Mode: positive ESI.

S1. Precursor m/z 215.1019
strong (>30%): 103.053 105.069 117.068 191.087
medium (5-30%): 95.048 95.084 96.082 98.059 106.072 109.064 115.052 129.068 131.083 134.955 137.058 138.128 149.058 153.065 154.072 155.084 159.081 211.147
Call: Tentative formulas, best first: C9H15N2O4+ (score 0.23, explains 64%). Small ions: 96.082 C6H10N+. RT = 8.9 min

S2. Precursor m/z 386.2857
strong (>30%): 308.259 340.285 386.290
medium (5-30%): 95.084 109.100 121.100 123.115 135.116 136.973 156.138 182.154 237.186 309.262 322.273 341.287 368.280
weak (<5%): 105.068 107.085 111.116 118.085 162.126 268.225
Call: Peaks explained: 368.280 C21H38NO4+, 340.285 C20H38NO3+, 308.259 C19H34NO2+, 121.100 C9H13+. Likely formula C21H39NO5 ([M+H]+, ion C21H40NO5+). (p = 0.86). RT = 9.1 min

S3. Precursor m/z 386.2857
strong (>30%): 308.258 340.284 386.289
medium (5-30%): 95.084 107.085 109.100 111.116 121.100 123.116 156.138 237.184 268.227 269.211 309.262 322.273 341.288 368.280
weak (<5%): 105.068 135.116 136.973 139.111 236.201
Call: Main product ions: 368.280 C21H38NO4+, 340.284 C20H38NO3+, 308.258 C19H34NO2+. Likely formula C21H39NO5 ([M+H]+, ion C21H40NO5+). (p = 0.86). RT = 9.2 min

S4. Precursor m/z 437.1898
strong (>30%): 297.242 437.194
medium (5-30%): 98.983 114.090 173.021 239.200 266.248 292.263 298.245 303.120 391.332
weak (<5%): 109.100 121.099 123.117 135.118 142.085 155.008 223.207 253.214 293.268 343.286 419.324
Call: Ion formula probably C24H30NaO6+. This scan alone may not settle the call. Much of the strong signal is not assigned to this ion. RT = 9.4 min

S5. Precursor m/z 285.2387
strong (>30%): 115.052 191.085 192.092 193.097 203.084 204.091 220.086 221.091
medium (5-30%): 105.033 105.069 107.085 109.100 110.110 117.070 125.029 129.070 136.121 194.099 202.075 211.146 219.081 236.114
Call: Unassigned. RT = 9.4 min

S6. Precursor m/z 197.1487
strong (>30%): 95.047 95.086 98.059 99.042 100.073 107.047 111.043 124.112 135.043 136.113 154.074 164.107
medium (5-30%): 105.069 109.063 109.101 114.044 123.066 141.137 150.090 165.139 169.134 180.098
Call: No annotation. RT = 9.4 min

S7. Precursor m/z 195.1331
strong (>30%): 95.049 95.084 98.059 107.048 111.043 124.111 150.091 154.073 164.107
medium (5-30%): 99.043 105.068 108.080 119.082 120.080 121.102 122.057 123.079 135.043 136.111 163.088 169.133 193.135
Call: No annotation. RT = 9.5 min

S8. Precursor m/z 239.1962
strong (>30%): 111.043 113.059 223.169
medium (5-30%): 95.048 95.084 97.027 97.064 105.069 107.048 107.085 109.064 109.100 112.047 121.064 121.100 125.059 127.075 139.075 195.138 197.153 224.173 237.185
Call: Tentative formulas, best first: C15H27O2+ (score 0.25, explains 92%). RT = 9.5 min

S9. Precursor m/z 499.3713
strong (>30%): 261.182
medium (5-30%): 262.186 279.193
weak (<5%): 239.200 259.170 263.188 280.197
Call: Tentative formulas, best first: C27H51N2O6+ (score 0.25, explains 100%). RT = 9.6 min

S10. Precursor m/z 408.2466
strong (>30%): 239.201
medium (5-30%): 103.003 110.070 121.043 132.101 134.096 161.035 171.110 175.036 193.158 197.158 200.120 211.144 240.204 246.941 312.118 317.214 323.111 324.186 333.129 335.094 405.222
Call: No annotation. RT = 9.6 min

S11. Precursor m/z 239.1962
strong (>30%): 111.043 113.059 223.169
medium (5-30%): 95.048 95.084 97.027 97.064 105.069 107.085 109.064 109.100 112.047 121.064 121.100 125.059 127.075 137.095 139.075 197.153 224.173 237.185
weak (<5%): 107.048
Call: Tentative formulas, best first: C15H27O2+ (score 0.22, explains 92%). RT = 9.6 min

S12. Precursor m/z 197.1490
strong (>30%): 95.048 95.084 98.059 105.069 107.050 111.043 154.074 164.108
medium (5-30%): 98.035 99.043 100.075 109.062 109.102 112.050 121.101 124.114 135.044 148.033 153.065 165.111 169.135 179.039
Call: Not annotated. RT = 9.6 min

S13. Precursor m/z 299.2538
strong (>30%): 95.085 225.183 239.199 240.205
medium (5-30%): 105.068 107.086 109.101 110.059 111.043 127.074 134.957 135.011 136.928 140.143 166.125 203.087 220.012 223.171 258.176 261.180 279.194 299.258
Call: Ion formula probably C18H35O3+. This scan alone may not settle the call. RT = 9.7 min

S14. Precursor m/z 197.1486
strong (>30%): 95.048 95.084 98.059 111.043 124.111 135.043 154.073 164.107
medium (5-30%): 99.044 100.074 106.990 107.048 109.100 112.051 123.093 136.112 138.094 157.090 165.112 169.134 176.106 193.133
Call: Unknown. RT = 9.7 min

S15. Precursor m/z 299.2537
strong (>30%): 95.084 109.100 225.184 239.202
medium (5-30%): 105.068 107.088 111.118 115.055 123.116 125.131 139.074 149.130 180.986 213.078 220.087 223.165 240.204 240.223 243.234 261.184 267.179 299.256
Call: Ion formula probably C18H35O3+. This scan alone may not settle the call. (p = 0.66). RT = 9.7 min

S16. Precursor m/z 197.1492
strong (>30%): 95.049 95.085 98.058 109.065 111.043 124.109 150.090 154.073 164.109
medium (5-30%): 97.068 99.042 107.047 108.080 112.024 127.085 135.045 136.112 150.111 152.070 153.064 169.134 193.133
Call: Small ions: 150.111 C6H16NO3+. RT = 9.7 min

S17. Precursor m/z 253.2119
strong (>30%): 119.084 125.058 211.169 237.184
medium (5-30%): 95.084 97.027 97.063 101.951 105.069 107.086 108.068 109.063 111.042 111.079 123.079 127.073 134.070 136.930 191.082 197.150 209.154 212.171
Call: Tentative formulas, best first: C16H29O2+ (score 0.28, explains 78%). Precursor loses C4H8 to 197.150. RT = 9.8 min

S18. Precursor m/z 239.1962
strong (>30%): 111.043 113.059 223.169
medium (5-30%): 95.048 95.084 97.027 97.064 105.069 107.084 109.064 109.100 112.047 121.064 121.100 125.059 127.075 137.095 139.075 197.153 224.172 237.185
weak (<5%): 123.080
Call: Tentative formulas, best first: C15H27O2+ (score 0.25, explains 92%). RT = 9.8 min

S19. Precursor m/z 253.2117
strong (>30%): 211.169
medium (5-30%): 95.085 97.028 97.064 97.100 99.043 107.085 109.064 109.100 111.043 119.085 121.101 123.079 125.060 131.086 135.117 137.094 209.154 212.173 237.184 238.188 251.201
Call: Tentative formulas, best first: C16H29O2+ (score 0.25, explains 92%). RT = 9.8 min

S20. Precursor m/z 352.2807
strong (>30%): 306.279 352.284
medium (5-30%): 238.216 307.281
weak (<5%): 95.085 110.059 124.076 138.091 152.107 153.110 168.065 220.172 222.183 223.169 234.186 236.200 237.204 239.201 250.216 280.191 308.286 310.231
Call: Peaks explained: 306.279 C20H36NO+, 238.216 C15H28NO+. Likely formula C21H37NO3 ([M+H]+, ion C21H38NO3+). (p = 0.87). RT = 9.9 min

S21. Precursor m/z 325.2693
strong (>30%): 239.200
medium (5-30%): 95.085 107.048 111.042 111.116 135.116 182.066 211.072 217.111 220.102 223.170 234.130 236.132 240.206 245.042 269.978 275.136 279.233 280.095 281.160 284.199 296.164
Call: Tentative formulas, best first: C20H37O3+ (score 0.37, explains 51%). Small ions: 111.116 C8H15+. RT = 10.1 min

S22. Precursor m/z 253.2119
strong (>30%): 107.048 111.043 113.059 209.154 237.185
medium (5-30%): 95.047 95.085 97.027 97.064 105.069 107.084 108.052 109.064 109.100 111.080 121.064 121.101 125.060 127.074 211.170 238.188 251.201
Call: Assigned ions: 237.185 C15H25O2+, 107.048 C7H7O+. Likely formula C16H28O2 ([M+H]+, ion C16H29O2+). (p = 0.86). RT = 10.1 min

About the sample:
Source: Photorhabdus or Xenorhabdus
Instrument: impact
Preparation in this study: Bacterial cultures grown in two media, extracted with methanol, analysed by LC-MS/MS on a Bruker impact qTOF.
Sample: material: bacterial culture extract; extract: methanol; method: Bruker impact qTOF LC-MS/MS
Project: PhotoXeno Thai screen
